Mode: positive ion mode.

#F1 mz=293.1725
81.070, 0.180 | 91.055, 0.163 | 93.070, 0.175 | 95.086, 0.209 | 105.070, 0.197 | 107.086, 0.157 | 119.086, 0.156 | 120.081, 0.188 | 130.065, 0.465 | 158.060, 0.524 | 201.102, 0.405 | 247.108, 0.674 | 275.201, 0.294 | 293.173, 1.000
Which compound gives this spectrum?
Low-mass fragments fit 130.065 C9H8N+, 120.081 C8H10N+, 95.086 C7H11+, 93.070 C7H9+, 81.070 C6H9+. Commonly read as 130.065 (indole methylene), 120.081 (phenylalanine immonium), though other structures fit. It comes off at 9.6 min.

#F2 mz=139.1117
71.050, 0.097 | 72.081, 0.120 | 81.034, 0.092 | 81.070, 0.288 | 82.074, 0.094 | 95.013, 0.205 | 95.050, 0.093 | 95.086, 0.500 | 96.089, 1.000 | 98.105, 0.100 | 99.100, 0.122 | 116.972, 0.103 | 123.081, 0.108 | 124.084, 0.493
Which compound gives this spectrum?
Ion formula probably C9H15O+. Another ion of the same compound would help confirm this. Some main peaks are unassigned, so the spectrum may be mixed. It comes off at 9.6 min.

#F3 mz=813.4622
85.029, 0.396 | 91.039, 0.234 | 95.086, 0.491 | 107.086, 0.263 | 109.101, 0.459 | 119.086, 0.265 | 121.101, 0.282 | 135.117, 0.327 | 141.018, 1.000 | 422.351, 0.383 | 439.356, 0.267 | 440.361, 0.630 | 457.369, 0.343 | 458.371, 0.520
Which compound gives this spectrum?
Low-mass fragments fit 141.018 C6H5O4+, 135.117 C10H15+, 109.101 C8H13+, 95.086 C7H11+, 85.029 C4H5O2+. It comes off at 9.6 min.

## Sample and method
Source: Streptomyces clavuligerus
Strain: ATCC 27064
Title: Streptomyces clavuligerus Lab
